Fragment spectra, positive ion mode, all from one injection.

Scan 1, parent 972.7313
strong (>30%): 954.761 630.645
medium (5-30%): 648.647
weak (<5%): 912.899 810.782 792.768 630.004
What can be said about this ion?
Tentative composition C54H102NO13+. This scan alone may not settle the call. Much of the strong signal is not assigned to this ion. Elutes at 23.1 min.

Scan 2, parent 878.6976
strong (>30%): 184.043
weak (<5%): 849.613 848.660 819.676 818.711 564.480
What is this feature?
Tentative composition C52H97NO7P+. This scan alone may not settle the call. Confidence 0.79. Elutes at 23.7 min.

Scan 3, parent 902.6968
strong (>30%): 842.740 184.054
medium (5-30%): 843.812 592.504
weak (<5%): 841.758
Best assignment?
Tentative composition C54H97NO7P+. This scan alone may not settle the call. Elutes at 23.7 min.

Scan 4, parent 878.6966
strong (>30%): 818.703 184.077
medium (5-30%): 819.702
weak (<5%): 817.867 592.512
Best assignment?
Tentative composition C52H97NO7P+. Elutes at 24.1 min.

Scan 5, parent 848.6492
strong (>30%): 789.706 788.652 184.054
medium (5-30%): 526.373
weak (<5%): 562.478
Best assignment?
Ion formula C50H91NO7P+; adduct and structure open. This scan alone may not settle the call. Much of the strong signal is not assigned to this ion. Elutes at 22.8 min.

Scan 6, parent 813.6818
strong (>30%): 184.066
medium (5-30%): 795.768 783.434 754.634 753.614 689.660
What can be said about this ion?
Tentative composition C47H94N2O6P+. This scan alone may not settle the call. Elutes at 22.9 min.

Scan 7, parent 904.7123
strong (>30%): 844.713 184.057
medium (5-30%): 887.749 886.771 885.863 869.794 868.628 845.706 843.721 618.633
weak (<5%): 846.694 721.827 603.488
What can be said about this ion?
Tentative composition C54H99NO7P+. This scan alone may not settle the call. Elutes at 24.1 min.

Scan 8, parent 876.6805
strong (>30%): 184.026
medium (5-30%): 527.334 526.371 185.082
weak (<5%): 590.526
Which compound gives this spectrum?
Tentative composition C52H95NO7P+. This scan alone may not settle the call. Much of the strong signal is not assigned to this ion. Elutes at 23.8 min.

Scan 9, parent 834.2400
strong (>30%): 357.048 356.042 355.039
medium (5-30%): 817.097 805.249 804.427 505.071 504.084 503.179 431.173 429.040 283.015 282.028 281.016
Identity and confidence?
Likely siloxane background ion. This scan alone may not settle the call. Confidence 0.93. Elutes at 23.6 min.

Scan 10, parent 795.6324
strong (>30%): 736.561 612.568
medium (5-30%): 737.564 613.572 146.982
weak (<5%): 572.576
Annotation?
C44H89N2NaO6P+; most likely C44H89N2O6P as [M+Na]+. No structure assigned. Likely class: Sphingolipids. Confidence 0.78. Elutes at 22.7 min.
Assigned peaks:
  146.982: C2H5NaO4P+
  736.561: C41H80NNaO6P+ (C3H9N lost)

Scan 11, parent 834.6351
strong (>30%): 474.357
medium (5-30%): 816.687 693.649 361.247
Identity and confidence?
Ion formula C49H89NO7P+; adduct and structure open. Likely class: Glycerophospholipids. This scan alone may not settle the call. Confidence 0.91. Elutes at 24.0 min.
Assigned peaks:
  474.357: C29H48NO4+

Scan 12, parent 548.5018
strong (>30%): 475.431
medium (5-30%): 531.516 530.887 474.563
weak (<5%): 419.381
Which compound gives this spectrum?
Ion formula C35H66NO3+; adduct and structure open. This scan alone may not settle the call. Much of the strong signal is not assigned to this ion. Elutes at 23.5 min.

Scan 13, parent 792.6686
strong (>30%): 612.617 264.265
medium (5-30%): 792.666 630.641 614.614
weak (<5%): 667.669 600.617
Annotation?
Probably HexCer 42:2;O2, C48H91NO8, as [M+H-H2O]+. This scan alone may not settle the call. Confidence 0.78. Elutes at 23.5 min.
Assigned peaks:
  612.617: C43H80O+•
  792.666: C48H90NO7+ (precursor)

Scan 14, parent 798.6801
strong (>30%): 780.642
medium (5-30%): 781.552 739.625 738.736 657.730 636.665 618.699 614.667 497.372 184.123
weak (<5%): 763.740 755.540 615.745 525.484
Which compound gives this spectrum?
Ion formula C47H92NO8+; adduct and structure open. This scan alone may not settle the call. Elutes at 24.1 min.

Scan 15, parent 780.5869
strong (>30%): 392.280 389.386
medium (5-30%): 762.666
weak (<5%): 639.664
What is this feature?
Ion formula C45H83NO7P+; adduct and structure open. This scan alone may not settle the call. Elutes at 22.8 min.

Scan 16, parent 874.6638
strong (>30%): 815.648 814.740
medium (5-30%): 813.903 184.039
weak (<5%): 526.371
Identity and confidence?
Tentative composition C52H93NO7P+. This scan alone may not settle the call. Much of the strong signal is not assigned to this ion. Elutes at 23.0 min.

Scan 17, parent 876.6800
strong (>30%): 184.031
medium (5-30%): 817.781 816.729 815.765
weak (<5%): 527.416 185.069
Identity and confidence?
Probably PC O-44:6, C52H94NO7P, as [M+H]+. This scan alone may not settle the call. Confidence 0.75. Elutes at 23.0 min.

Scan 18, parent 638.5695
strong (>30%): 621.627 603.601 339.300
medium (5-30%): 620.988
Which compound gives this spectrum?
Ion formula C39H76NO5+; adduct and structure open. This scan alone may not settle the call. Much of the strong signal is not assigned to this ion. Elutes at 23.4 min.

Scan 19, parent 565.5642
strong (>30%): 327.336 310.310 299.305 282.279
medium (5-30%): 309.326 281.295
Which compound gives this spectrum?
Likely N-[2-(hexadecanoylamino)ethyl]octadecanamide, CCCCCCCCCCCCCCCCCC(=O)NCCNC(=O)CCCCCCCCCCCCCCC or a close isomer (C36H72N2O2, [M+H]+). Likely class: Fatty Acyls. Confidence 0.73. Elutes at 22.9 min.
Chance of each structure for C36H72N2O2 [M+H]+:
  N-[2-(hexadecanoylamino)ethyl]octadecanamide, CCCCCCCCCCCCCCCCCC(=O)NCCNC(=O)CCCCCCCCCCCCCCC (73%)
  other (27%)
Assigned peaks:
  281.295: C18H37N2+
  282.279: C18H36NO+
  299.305: C18H39N2O+
  309.326: C20H41N2+
  310.310: C20H40NO+
  327.336: C20H43N2O+

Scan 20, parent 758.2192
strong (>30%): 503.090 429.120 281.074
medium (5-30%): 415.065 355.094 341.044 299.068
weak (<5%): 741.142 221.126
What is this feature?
Likely siloxane background ion. This scan alone may not settle the call. Confidence 0.93. Elutes at 22.8 min.

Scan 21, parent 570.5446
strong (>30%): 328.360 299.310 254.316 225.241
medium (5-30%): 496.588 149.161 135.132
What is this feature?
Tentative composition C35H72NO4+. This scan alone may not settle the call. Elutes at 22.7 min.

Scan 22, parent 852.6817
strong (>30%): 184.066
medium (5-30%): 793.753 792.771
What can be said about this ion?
Tentative composition C50H95NO7P+. This scan alone may not settle the call. Elutes at 24.0 min.

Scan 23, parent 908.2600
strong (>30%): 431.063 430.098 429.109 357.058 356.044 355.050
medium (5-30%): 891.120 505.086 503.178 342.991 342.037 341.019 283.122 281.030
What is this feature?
Likely siloxane background ion. This scan alone may not settle the call. Confidence 0.93. Elutes at 24.2 min.

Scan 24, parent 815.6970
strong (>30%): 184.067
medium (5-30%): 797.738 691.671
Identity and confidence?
Ion formula C47H96N2O6P+; adduct and structure open. Much of the strong signal is not assigned to this ion. Elutes at 24.0 min.

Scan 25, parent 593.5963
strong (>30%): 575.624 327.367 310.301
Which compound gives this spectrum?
Ion formula C38H77N2O2+; adduct and structure open. This scan alone may not settle the call. Much of the strong signal is not assigned to this ion. Elutes at 24.0 min.

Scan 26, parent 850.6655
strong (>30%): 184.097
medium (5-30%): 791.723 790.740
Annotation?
Tentative composition C50H93NO7P+. This scan alone may not settle the call. Confidence 0.70. Elutes at 23.1 min.
Assigned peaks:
  184.097: C9H14NO3+

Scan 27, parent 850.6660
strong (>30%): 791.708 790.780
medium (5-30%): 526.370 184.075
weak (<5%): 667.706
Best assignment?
Tentative composition C50H93NO7P+. This scan alone may not settle the call. Elutes at 23.9 min.

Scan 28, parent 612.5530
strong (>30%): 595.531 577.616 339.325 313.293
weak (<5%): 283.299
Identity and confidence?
Tentative composition C37H74NO5+. This scan alone may not settle the call. Elutes at 23.3 min.

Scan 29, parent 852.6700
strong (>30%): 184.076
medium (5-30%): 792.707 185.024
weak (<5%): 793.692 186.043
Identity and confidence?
Tentative composition C50H93NO7P+. The selected precursor is its M+2 isotope peak. Elutes at 22.9 min.

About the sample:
Organism: Homo sapiens
MS platform: LTQ Velos ETD
Study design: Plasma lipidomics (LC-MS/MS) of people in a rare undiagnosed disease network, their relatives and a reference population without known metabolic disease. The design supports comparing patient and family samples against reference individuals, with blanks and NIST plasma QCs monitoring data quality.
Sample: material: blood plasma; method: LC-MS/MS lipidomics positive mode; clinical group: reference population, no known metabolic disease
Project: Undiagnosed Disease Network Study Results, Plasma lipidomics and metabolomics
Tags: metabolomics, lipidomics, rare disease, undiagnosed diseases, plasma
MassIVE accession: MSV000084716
